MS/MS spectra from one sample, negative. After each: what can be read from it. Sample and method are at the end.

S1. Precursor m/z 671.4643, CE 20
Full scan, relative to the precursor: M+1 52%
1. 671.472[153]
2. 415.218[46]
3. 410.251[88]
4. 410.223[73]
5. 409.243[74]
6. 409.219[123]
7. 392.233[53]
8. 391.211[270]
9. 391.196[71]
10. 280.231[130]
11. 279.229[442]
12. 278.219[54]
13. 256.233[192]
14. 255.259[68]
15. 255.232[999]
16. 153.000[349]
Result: Composition C37H68O8P-; not identified further. This scan alone may not settle the call. Retention 257 s.

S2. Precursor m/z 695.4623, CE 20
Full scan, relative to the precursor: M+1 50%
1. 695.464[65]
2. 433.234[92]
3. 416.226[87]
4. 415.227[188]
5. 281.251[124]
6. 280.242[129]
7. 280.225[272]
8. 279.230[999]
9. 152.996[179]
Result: Composition C39H68O8P-; not identified further. This scan alone may not settle the call. Some main peaks are unassigned, so the spectrum may be mixed. Retention 255 s.

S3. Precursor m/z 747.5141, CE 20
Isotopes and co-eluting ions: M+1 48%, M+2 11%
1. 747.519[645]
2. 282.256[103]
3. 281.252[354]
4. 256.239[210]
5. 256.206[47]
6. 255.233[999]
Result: Tentative composition C40H76O10P-. Retention 243 s.
Annotated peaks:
255.233 = C16H31O2-
747.519 = C40H76O10P- precursor

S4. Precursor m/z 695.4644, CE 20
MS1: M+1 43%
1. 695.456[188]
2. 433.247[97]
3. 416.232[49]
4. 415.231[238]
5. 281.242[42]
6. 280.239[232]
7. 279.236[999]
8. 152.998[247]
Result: Composition C39H68O8P-; not identified further. This scan alone may not settle the call. Retention 252 s.

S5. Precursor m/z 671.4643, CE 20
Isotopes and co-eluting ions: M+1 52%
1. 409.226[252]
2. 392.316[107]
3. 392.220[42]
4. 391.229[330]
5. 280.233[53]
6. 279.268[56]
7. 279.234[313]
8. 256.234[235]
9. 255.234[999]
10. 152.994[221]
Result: A weak lead: PA 34:2, C37H69O8P, [M-H]-. Retention 257 s.
Annotated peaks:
255.234 = C16H31O2-
279.234 = C18H31O2-
279.268 = C19H35O-

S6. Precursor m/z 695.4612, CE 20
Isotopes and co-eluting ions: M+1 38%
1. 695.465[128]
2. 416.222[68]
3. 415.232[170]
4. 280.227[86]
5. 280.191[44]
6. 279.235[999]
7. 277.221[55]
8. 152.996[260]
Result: Composition C39H68O8P-; not identified further. This scan alone may not settle the call. Retention 254 s.

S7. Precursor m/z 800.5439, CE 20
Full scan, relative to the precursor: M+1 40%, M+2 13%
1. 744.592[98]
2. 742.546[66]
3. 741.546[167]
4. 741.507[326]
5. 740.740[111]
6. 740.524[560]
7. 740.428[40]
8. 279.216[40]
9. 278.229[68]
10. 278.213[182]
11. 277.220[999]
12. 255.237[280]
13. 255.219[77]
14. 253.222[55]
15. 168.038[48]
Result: Composition C43H79NO10P-; not identified further. This scan alone may not settle the call. Retention 241 s.

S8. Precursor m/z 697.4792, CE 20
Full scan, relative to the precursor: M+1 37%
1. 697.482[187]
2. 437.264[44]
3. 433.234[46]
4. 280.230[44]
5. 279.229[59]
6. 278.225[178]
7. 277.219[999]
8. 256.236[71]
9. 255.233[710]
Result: C39H70O8P-; most likely C39H71O8P as [M-H]-. No structure assigned. Retention 235 s.
Structure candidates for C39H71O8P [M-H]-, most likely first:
0.07 CCCCCC=CCC=CCC=CCCCCC(=O)OC(COC(=O)CCCCCCCCCCCCCCC)COP(=O)(O)OCC (in silico)
0.05 CCC=CCC=CCC=CCCCCCCCC(=O)OC(COC(=O)CCCCCCCCCCCCCCCC)COP(=O)(O)OC
0.04 CCC=CCC=CCC=CCCCCCCCC(=O)OCC(COP(=O)(O)OCC)OC(=O)CCCCCCCCCCCCCCC (in silico)
0.84 something else
Annotated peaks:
255.233 = C16H31O2-
277.219 = C18H29O2-
278.225 = C18H30O2-•
433.234 = C21H38O7P-
697.482 = C39H70O8P- precursor

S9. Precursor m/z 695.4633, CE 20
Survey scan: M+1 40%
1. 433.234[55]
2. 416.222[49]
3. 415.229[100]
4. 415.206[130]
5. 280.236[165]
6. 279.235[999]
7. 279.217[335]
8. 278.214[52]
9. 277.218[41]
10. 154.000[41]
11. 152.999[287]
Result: Composition C39H68O8P-; not identified further. This scan alone may not settle the call. Retention 250 s.

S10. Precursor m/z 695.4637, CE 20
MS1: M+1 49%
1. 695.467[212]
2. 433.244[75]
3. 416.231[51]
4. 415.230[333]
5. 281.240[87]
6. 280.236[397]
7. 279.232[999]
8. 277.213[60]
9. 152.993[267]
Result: C39H68O8P-; most likely C39H69O8P as [M-H]-. No structure assigned. This scan alone may not settle the call. Retention 248 s.
Annotated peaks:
279.232 = C18H31O2-
695.467 = C39H68O8P- precursor

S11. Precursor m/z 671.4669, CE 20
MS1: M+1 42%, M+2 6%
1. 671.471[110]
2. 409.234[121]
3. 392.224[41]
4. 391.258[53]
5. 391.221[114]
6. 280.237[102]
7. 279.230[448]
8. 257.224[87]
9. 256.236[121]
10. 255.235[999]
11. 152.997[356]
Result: Composition C37H68O8P-; not identified further. This scan alone may not settle the call. Retention 256 s.

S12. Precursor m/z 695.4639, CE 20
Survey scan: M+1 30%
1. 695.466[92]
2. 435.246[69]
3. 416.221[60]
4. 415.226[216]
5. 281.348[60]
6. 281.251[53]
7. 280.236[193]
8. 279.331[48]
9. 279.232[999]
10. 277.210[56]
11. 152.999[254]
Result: Composition C39H68O8P-; not identified further. Likely class: Glycerophospholipids. This scan alone may not settle the call. Retention 252 s.
Annotated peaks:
279.232 = C18H31O2-
415.226 = C21H36O6P-
695.466 = C39H68O8P- precursor

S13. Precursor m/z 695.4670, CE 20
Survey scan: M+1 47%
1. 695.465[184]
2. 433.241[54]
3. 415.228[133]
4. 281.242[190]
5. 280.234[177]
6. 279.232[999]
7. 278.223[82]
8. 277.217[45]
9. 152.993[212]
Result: C39H68O8P-; most likely C39H69O8P as [M-H]-. No structure assigned. This scan alone may not settle the call. Retention 258 s.
Annotated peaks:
277.217 = C18H29O2-
279.232 = C18H31O2-

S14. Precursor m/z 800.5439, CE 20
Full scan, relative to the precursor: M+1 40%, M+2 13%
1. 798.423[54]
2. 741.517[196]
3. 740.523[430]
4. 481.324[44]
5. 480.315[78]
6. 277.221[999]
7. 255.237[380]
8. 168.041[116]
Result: Composition C43H79NO10P-; not identified further. This scan alone may not settle the call. Some main peaks are unassigned, so the spectrum may be mixed. Retention 242 s.

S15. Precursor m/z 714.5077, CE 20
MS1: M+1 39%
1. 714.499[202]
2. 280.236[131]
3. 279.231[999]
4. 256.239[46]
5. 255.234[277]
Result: Composition C39H73NO8P-; not identified further. This scan alone may not settle the call. Retention 256 s.

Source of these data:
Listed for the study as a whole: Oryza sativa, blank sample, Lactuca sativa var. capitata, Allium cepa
Acquired on: Waters Xevo G2 Q-Tof
This injection: tissue: fruit; organism: Lindera praecox
Title: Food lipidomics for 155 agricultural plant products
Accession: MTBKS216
